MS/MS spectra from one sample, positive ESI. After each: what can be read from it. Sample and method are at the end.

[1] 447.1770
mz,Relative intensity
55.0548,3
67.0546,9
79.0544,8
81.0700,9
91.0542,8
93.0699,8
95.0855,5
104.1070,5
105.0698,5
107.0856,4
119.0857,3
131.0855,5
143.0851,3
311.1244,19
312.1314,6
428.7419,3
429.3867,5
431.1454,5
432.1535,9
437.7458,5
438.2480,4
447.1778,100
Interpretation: Ion formula probably C25H28NaO6+. Confidence 0.63. Retention 3.0 min.
Assigned peaks: 447.1778 precursor; 432.1535 C24H25NaO6+•; 431.1454 C24H24NaO6+ (loss of CH4); 311.1244 C17H20NaO4+; 143.0851 C11H11+; 131.0855 C10H11+; 119.0857 C9H11+; 107.0856 C8H11+; 105.0698 C8H9+; 95.0855 C7H11+; 93.0699 C7H9+; 91.0542 C7H7+; 81.0700 C6H9+; 79.0544 C6H7+; 67.0546 C5H7+; 55.0548 C4H7+

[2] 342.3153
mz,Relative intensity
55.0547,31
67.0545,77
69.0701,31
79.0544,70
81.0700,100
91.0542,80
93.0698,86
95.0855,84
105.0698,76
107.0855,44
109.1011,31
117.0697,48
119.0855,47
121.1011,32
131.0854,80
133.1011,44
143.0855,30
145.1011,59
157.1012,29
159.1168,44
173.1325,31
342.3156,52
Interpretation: Ion formula probably C24H40N+. Another ion of the same compound would help confirm this. Confidence 0.88. Retention 3.0 min.
Assigned peaks: 342.3156 precursor; 173.1325 C13H17+; 159.1168 C12H15+; 157.1012 C12H13+; 145.1011 C11H13+; 143.0855 C11H11+; 133.1011 C10H13+; 131.0854 C10H11+; 121.1011 C9H13+; 119.0855 C9H11+; 117.0697 C9H9+; 109.1011 C8H13+; 107.0855 C8H11+; 105.0698 C8H9+; 95.0855 C7H11+; 93.0698 C7H9+; 91.0542 C7H7+; 81.0700 C6H9+; 79.0544 C6H7+; 69.0701 C5H9+; 67.0545 C5H7+; 55.0547 C4H7+

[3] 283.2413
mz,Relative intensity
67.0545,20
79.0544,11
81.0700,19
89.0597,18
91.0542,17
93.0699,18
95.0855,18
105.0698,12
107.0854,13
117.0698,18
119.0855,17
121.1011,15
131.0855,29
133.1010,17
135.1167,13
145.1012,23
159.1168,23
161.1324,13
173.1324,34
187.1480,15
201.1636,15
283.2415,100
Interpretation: Ion formula probably C21H31+. Confidence 0.54. Retention 3.1 min.
Assigned peaks: 283.2415 precursor; 201.1636 C15H21+ (loss of C6H10); 187.1480 C14H19+ (loss of C7H12); 173.1324 C13H17+; 161.1324 C12H17+; 159.1168 C12H15+; 145.1012 C11H13+; 135.1167 C10H15+; 133.1010 C10H13+; 131.0855 C10H11+; 121.1011 C9H13+; 119.0855 C9H11+; 117.0698 C9H9+; 107.0854 C8H11+; 105.0698 C8H9+; 95.0855 C7H11+; 93.0699 C7H9+; 91.0542 C7H7+; 81.0700 C6H9+; 79.0544 C6H7+; 67.0545 C5H7+

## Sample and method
Source given for the study: environmental samples
Instrument: Q Exactive
Preparation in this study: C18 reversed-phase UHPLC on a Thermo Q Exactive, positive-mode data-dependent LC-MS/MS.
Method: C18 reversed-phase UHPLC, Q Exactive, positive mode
Project: EMP 500 Metabolomics
Repository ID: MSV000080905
